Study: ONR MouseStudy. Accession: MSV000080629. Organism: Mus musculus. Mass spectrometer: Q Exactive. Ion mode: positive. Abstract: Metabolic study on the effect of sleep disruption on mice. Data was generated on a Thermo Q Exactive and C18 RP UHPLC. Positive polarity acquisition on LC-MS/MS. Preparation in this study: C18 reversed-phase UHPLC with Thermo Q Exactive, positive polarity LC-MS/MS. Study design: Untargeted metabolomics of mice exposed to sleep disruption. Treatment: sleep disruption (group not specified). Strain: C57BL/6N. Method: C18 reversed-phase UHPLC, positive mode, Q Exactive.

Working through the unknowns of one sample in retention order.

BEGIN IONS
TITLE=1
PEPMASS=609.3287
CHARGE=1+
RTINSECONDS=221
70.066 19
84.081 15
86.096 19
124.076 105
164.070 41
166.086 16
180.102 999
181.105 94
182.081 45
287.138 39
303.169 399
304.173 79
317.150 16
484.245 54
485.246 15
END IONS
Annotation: Best ion formula, uncertain: C33H45N4O7+. (p = 0.52).
Peak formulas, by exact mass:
m/z 484.245 C26H34N3O6+
m/z 303.169 C17H23N2O3+
m/z 182.081 C9H12NO3+
m/z 180.102 C10H14NO2+
m/z 164.070 C9H10NO2+
m/z 124.076 C7H10NO+

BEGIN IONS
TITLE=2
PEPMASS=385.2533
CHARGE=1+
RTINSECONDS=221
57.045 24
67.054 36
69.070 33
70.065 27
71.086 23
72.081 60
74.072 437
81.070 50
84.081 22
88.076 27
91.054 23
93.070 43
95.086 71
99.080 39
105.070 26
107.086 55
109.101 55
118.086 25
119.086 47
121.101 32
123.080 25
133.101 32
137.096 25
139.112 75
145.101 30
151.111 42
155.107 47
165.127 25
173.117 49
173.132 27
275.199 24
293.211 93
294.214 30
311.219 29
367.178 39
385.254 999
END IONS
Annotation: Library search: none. Formula: undetermined. Fragments with one fitting formula: 173.132 C13H17+, 145.101 C11H13+, 119.086 C9H11+, 118.086 C5H12NO2+, 109.101 C8H13+, 107.086 C8H11+, 105.070 C8H9+, 95.086 C7H11+, 93.070 C7H9+, 91.054 C7H7+, 88.076 C4H10NO+, 84.081 C5H10N+, 81.070 C6H9+, 74.072 C2H8N3+, 72.081 C4H10N+, 71.086 C5H11+, 70.065 C4H8N+, 69.070 C5H9+, 67.054 C5H7+, 57.045 C2H5N2+.

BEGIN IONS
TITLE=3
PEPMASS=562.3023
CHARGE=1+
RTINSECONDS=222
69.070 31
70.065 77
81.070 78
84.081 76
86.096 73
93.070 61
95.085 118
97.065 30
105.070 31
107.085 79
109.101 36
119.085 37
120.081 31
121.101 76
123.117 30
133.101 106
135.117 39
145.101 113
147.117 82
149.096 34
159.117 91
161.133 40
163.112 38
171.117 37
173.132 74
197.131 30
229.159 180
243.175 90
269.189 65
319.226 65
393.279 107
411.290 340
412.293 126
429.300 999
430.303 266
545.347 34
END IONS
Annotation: Ion C27H48NO9S+, likely [M+NH4]+ of C27H44O9S; structure open.

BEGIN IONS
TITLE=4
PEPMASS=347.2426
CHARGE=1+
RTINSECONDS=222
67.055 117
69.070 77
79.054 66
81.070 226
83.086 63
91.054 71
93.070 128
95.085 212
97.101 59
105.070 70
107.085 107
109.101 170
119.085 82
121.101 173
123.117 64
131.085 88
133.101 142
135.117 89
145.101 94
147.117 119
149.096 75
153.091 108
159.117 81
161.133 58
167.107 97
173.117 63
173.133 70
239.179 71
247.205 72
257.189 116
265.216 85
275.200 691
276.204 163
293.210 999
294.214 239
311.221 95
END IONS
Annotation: Ion C18H35O6+, likely [M+H]+ of C18H34O6; structure open. Class: Fatty Acyls. (p = 1.00).
Candidates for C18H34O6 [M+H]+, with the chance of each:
Phloionic acid, O=C(O)CCCCCCCC(O)C(O)CCCCCCCC(=O)O (0.30)
other (0.70)
Peak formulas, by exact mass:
m/z 311.221 C18H31O4+
m/z 293.210 C18H29O3+
m/z 275.200 C18H27O2+
m/z 265.216 C17H29O2+
m/z 257.189 C18H25O+
m/z 247.205 C17H27O+
m/z 173.133 C13H17+
m/z 173.117 C9H17O3+
m/z 167.107 C10H15O2+
m/z 161.133 C12H17+
m/z 159.117 C12H15+
m/z 153.091 C9H13O2+
m/z 149.096 C10H13O+
m/z 147.117 C11H15+
m/z 145.101 C11H13+
m/z 135.117 C10H15+
m/z 131.085 C10H11+
m/z 123.117 C9H15+
m/z 119.085 C9H11+
m/z 109.101 C8H13+
m/z 107.085 C8H11+
m/z 105.070 C8H9+
m/z 97.101 C7H13+
m/z 95.085 C7H11+
m/z 93.070 C7H9+
m/z 91.054 C7H7+
m/z 83.086 C6H11+
m/z 81.070 C6H9+
m/z 79.054 C6H7+
m/z 69.070 C5H9+
m/z 67.055 C5H7+

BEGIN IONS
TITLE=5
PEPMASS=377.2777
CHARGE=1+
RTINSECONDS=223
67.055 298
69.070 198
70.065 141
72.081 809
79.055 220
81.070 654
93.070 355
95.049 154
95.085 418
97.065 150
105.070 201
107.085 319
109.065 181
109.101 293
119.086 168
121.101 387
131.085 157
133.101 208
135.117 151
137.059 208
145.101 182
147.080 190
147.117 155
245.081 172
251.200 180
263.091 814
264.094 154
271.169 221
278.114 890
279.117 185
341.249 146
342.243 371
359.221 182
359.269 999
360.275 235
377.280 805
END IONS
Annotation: Ion C22H37N2O3+, likely [M+H]+ of C22H36N2O3; structure open. This scan alone may not settle the call. (p = 0.82).
Peak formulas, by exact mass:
m/z 377.280 precursor
m/z 360.275 C22H36N2O2+•
m/z 359.269 C22H35N2O2+
m/z 342.243 C22H32NO2+
m/z 251.200 C16H27O2+
m/z 147.117 C11H15+
m/z 147.080 C10H11O+
m/z 145.101 C11H13+
m/z 137.059 C8H9O2+
m/z 135.117 C10H15+
m/z 131.085 C10H11+
m/z 119.086 C9H11+
m/z 109.101 C8H13+
m/z 109.065 C7H9O+
m/z 107.085 C8H11+
m/z 105.070 C8H9+
m/z 97.065 C6H9O+
m/z 95.085 C7H11+
m/z 95.049 C6H7O+
m/z 93.070 C7H9+
m/z 81.070 C6H9+
m/z 79.055 C6H7+
m/z 72.081 C4H10N+
m/z 70.065 C4H8N+
m/z 69.070 C5H9+
m/z 67.055 C5H7+

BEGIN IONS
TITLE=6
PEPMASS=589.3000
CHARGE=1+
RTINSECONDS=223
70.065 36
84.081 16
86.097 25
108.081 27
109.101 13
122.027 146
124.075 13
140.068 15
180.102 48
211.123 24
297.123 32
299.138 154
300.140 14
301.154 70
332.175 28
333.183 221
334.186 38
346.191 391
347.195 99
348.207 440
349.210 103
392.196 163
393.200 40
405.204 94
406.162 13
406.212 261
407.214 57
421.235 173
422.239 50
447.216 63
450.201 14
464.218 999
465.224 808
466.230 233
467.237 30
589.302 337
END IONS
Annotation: Ion C33H41N4O6+, likely [M+H]+ of C33H40N4O6; structure open. Class: Tetrapyrroles and derivatives. (p = 0.82).
Candidates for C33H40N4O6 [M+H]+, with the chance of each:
CC=C1C(=CC2=NC(=Cc3[nH]c(CC4NC(=O)C(CC)=C4C)c(C)c3CCC(=O)O)C(CCC(=O)O)=C2C)NC(=O)C1C (in silico) (0.10)
other (0.90)
Peak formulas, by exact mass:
m/z 589.302 precursor
m/z 466.230 C26H32N3O5+
m/z 465.224 C28H33O6+
m/z 464.218 C26H30N3O5+
m/z 447.216 C28H31O5+
m/z 406.212 C24H28N3O3+
m/z 392.196 C23H26N3O3+
m/z 348.207 C22H26N3O+
m/z 346.191 C22H24N3O+
m/z 301.154 C17H21N2O3+
m/z 299.138 C17H19N2O3+
m/z 180.102 C10H14NO2+

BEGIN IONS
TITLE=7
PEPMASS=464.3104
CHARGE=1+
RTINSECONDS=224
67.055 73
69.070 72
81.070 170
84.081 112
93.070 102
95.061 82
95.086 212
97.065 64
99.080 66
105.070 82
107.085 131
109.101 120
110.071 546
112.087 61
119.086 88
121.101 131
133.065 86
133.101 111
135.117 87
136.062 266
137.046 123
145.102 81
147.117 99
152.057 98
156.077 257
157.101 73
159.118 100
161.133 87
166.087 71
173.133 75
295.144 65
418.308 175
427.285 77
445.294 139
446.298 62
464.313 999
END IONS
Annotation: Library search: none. Formula: undetermined. Fragments with one fitting formula: 173.133 C13H17+, 161.133 C12H17+, 159.118 C12H15+, 157.101 C12H13+, 147.117 C11H15+, 145.102 C11H13+, 135.117 C10H15+, 119.086 C9H11+, 109.101 C8H13+, 107.085 C8H11+, 105.070 C8H9+, 95.086 C7H11+, 95.061 C5H7N2+, 93.070 C7H9+, 84.081 C5H10N+, 81.070 C6H9+, 69.070 C5H9+, 67.055 C5H7+. Possible markers: 84.081 (lysine or pipecolate immonium).

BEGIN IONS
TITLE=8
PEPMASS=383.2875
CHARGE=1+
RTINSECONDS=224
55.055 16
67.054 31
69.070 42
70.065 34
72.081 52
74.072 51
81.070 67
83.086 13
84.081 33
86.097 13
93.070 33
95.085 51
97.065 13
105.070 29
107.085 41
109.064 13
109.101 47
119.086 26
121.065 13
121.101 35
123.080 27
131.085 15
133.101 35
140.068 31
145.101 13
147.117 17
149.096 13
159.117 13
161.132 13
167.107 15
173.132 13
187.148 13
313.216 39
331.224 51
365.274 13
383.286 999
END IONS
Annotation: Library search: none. Candidate ion formulas, none certain: C21H39N2O4+ 0.47. Fragments with one fitting formula: 173.132 C13H17+, 161.132 C12H17+, 159.117 C12H15+, 147.117 C11H15+, 145.101 C11H13+, 131.085 C10H11+, 119.086 C9H11+, 109.101 C8H13+, 107.085 C8H11+, 105.070 C8H9+, 95.085 C7H11+, 93.070 C7H9+, 86.097 C5H12N+, 84.081 C5H10N+, 83.086 C6H11+, 81.070 C6H9+, 74.072 C2H8N3+, 72.081 C4H10N+, 70.065 C4H8N+, 69.070 C5H9+, 67.054 C5H7+, 55.055 C4H7+. Possible markers: 86.097 (leucine or isoleucine immonium), 84.081 (lysine or pipecolate immonium), 70.065 (proline immonium).

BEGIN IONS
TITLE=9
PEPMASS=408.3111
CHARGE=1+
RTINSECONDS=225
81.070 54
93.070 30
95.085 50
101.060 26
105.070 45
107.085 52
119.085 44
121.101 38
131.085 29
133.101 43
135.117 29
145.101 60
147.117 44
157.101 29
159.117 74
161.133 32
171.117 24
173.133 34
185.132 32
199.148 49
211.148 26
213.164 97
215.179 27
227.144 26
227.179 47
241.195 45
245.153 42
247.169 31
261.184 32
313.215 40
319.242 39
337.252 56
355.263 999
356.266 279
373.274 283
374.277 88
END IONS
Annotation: Tentatively 7alpha-hydroxy-3-oxo-5beta-cholan-24-oate, CC(CCC(=O)O)C1CCC2C3C(O)CC4CC(=O)CCC4(C)C3CCC12C or a related isomer (C24H38O4, [M+NH4]+). Class: Steroids and steroid derivatives. (p = 0.69).
Candidates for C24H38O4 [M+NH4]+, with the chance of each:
Apocholic acid, CC(CCC(=O)O)C1CCC2=C3CCC4CC(O)CCC4(C)C3CC(O)C21C (0.30)
7alpha-hydroxy-3-oxo-5beta-cholan-24-oate, CC(CCC(=O)O)C1CCC2C3C(O)CC4CC(=O)CCC4(C)C3CCC12C (0.12)
other (0.58)
Peak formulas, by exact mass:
m/z 373.274 C24H37O3+
m/z 355.263 C24H35O2+
m/z 337.252 C24H33O+
m/z 313.215 C21H29O2+
m/z 213.164 C16H21+
m/z 199.148 C15H19+
m/z 159.117 C12H15+
m/z 147.117 C11H15+
m/z 145.101 C11H13+
m/z 119.085 C9H11+
m/z 107.085 C8H11+
m/z 105.070 C8H9+
m/z 95.085 C7H11+
m/z 81.070 C6H9+

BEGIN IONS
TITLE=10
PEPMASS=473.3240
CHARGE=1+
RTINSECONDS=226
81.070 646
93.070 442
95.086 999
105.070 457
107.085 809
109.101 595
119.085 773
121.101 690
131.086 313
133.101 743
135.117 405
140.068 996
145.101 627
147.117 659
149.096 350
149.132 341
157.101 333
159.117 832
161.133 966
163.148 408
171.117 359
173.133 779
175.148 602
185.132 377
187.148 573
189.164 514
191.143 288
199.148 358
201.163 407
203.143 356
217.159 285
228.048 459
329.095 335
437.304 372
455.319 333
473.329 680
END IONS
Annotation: Best ion formula, uncertain: C29H45O5+. (p = 0.78).
Peak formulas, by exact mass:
m/z 473.329 precursor
m/z 437.304 C29H41O3+
m/z 217.159 C15H21O+
m/z 203.143 C14H19O+
m/z 201.163 C15H21+
m/z 199.148 C15H19+
m/z 191.143 C13H19O+
m/z 189.164 C14H21+
m/z 187.148 C14H19+
m/z 185.132 C14H17+
m/z 175.148 C13H19+
m/z 173.133 C13H17+
m/z 171.117 C13H15+
m/z 163.148 C12H19+
m/z 161.133 C12H17+
m/z 159.117 C12H15+
m/z 157.101 C12H13+
m/z 149.132 C11H17+
m/z 149.096 C10H13O+
m/z 147.117 C11H15+
m/z 145.101 C11H13+
m/z 135.117 C10H15+
m/z 131.086 C10H11+
m/z 119.085 C9H11+
m/z 109.101 C8H13+
m/z 107.085 C8H11+
m/z 105.070 C8H9+
m/z 95.086 C7H11+
m/z 93.070 C7H9+
m/z 81.070 C6H9+

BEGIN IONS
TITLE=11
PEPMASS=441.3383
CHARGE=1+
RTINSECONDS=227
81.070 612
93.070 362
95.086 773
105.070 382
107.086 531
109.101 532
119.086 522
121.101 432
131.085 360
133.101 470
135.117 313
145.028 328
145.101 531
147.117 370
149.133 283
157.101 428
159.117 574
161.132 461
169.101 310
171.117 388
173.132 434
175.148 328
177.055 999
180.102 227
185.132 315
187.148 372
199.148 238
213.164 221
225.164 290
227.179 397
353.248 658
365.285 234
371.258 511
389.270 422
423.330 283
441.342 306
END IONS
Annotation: Best ion formula, uncertain: C29H45O3+. This scan alone may not settle the call. (p = 0.87).
Peak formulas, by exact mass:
m/z 371.258 C24H35O3+
m/z 365.285 C26H37O+
m/z 353.248 C24H33O2+
m/z 227.179 C17H23+
m/z 225.164 C17H21+
m/z 213.164 C16H21+
m/z 199.148 C15H19+
m/z 187.148 C14H19+
m/z 185.132 C14H17+
m/z 177.055 C10H9O3+
m/z 175.148 C13H19+
m/z 173.132 C13H17+
m/z 171.117 C13H15+
m/z 169.101 C13H13+
m/z 161.132 C12H17+
m/z 159.117 C12H15+
m/z 157.101 C12H13+
m/z 149.133 C11H17+
m/z 147.117 C11H15+
m/z 145.101 C11H13+
m/z 145.028 C9H5O2+
m/z 135.117 C10H15+
m/z 131.085 C10H11+
m/z 119.086 C9H11+
m/z 109.101 C8H13+
m/z 107.086 C8H11+
m/z 105.070 C8H9+
m/z 95.086 C7H11+
m/z 93.070 C7H9+
m/z 81.070 C6H9+

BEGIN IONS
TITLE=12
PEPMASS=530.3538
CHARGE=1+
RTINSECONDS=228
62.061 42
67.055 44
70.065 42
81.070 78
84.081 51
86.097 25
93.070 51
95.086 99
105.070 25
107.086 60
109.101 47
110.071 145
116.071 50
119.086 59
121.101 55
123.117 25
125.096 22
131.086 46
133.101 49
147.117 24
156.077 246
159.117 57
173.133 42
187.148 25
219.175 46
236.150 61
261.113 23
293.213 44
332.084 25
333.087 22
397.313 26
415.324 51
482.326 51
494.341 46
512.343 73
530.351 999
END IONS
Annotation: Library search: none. Formula: undetermined. Precursor loses H2O to 512.343. Fragments with one fitting formula: 173.133 C13H17+, 159.117 C12H15+, 147.117 C11H15+, 131.086 C10H11+, 123.117 C9H15+, 119.086 C9H11+, 116.071 C5H10NO2+, 109.101 C8H13+, 107.086 C8H11+, 105.070 C8H9+, 95.086 C7H11+, 93.070 C7H9+, 86.097 C5H12N+, 84.081 C5H10N+, 81.070 C6H9+, 70.065 C4H8N+, 67.055 C5H7+, 62.061 C2H8NO+. Possible markers: 84.081 (lysine or pipecolate immonium), 70.065 (proline immonium).

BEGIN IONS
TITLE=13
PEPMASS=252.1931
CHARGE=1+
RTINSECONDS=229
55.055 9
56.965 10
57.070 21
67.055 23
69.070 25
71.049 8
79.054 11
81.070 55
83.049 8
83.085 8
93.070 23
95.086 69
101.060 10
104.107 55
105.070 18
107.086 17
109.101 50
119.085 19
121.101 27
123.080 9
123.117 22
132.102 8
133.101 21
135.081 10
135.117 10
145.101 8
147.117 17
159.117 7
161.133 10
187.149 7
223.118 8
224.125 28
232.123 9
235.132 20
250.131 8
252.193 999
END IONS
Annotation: Best ion formula, uncertain: C13H27NNaO2+. (p = 0.50).
Peak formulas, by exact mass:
m/z 252.193 precursor
m/z 161.133 C12H17+
m/z 147.117 C11H15+
m/z 135.117 C10H15+
m/z 132.102 C6H14NO2+
m/z 123.117 C9H15+
m/z 123.080 C8H11O+
m/z 119.085 C9H11+
m/z 109.101 C8H13+
m/z 107.086 C8H11+
m/z 105.070 C8H9+
m/z 104.107 C5H14NO+
m/z 101.060 C5H9O2+
m/z 95.086 C7H11+
m/z 93.070 C7H9+
m/z 83.085 C6H11+
m/z 83.049 C5H7O+
m/z 81.070 C6H9+
m/z 79.054 C6H7+
m/z 71.049 C4H7O+
m/z 69.070 C5H9+
m/z 67.055 C5H7+
m/z 57.070 C4H9+
m/z 55.055 C4H7+

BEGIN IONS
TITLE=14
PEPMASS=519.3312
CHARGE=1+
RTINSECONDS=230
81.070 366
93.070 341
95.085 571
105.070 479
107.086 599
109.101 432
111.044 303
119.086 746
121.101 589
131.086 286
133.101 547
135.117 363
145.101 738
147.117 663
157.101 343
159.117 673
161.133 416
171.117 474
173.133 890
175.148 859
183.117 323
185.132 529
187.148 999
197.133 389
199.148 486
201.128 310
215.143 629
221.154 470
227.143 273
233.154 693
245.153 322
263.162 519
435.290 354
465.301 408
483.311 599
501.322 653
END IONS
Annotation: Best ion formula, uncertain: C30H47O7+. (p = 0.88).
Peak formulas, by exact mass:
m/z 501.322 C30H45O6+
m/z 483.311 C30H43O5+
m/z 465.301 C30H41O4+
m/z 435.290 C29H39O3+
m/z 245.153 C16H21O2+
m/z 233.154 C15H21O2+
m/z 227.143 C16H19O+
m/z 221.154 C14H21O2+
m/z 215.143 C15H19O+
m/z 201.128 C14H17O+
m/z 199.148 C15H19+
m/z 197.133 C15H17+
m/z 187.148 C14H19+
m/z 185.132 C14H17+
m/z 183.117 C14H15+
m/z 175.148 C13H19+
m/z 173.133 C13H17+
m/z 171.117 C13H15+
m/z 161.133 C12H17+
m/z 159.117 C12H15+
m/z 157.101 C12H13+
m/z 147.117 C11H15+
m/z 145.101 C11H13+
m/z 135.117 C10H15+
m/z 131.086 C10H11+
m/z 119.086 C9H11+
m/z 111.044 C6H7O2+
m/z 109.101 C8H13+
m/z 107.086 C8H11+
m/z 105.070 C8H9+
m/z 95.085 C7H11+
m/z 93.070 C7H9+
m/z 81.070 C6H9+

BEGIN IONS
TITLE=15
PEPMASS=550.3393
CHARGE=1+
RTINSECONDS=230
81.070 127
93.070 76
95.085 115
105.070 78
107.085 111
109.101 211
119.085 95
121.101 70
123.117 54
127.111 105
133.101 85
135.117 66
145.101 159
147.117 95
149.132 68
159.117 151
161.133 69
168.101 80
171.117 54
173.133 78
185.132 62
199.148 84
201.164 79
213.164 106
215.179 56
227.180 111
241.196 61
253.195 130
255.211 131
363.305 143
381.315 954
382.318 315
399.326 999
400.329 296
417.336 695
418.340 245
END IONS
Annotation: The ion is C27H52NO8S+.

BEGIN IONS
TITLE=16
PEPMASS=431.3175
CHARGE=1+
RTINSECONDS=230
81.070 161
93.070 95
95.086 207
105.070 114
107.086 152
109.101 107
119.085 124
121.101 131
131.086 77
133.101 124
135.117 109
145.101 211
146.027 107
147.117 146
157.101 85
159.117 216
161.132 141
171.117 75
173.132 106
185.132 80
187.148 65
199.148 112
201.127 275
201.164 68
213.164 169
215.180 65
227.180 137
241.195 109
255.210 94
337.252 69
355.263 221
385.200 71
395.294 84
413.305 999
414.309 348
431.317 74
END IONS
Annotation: Ion C27H43O4+, likely [M+H-2H2O]+ of C27H46O6; structure open. Class: Steroids and steroid derivatives. (p = 0.71).
Candidates, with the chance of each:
CC(CCCC(C)(O)C(=O)O)C1CCC2C3C(O)CC4CC(O)CCC4(C)C3CC(O)C12C as [M+H-2H2O]+ (0.12)
CC(=CCCC(C)C1CCC2C3C(O)CC4CC(O)CCC4(C)C3CC(O)C12C)C(=O)O as [M+H-H2O]+ (0.04)
CC(CCC(O)C(C)C(=O)O)C1CCC2C3C(O)CC4CC(O)CCC4(C)C3CC(O)C12C as [M+H-2H2O]+ (0.03)
other (0.81)
Peak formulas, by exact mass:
m/z 431.317 precursor
m/z 413.305 C27H41O3+
m/z 395.294 C27H39O2+
m/z 355.263 C24H35O2+
m/z 337.252 C24H33O+
m/z 255.210 C19H27+
m/z 241.195 C18H25+
m/z 227.180 C17H23+
m/z 215.180 C16H23+
m/z 213.164 C16H21+
m/z 201.164 C15H21+
m/z 201.127 C14H17O+
m/z 199.148 C15H19+
m/z 187.148 C14H19+
m/z 185.132 C14H17+
m/z 173.132 C13H17+
m/z 171.117 C13H15+
m/z 161.132 C12H17+
m/z 159.117 C12H15+
m/z 157.101 C12H13+
m/z 147.117 C11H15+
m/z 145.101 C11H13+
m/z 135.117 C10H15+
m/z 131.086 C10H11+
m/z 119.085 C9H11+
m/z 109.101 C8H13+
m/z 107.086 C8H11+
m/z 105.070 C8H9+
m/z 95.086 C7H11+
m/z 93.070 C7H9+
m/z 81.070 C6H9+
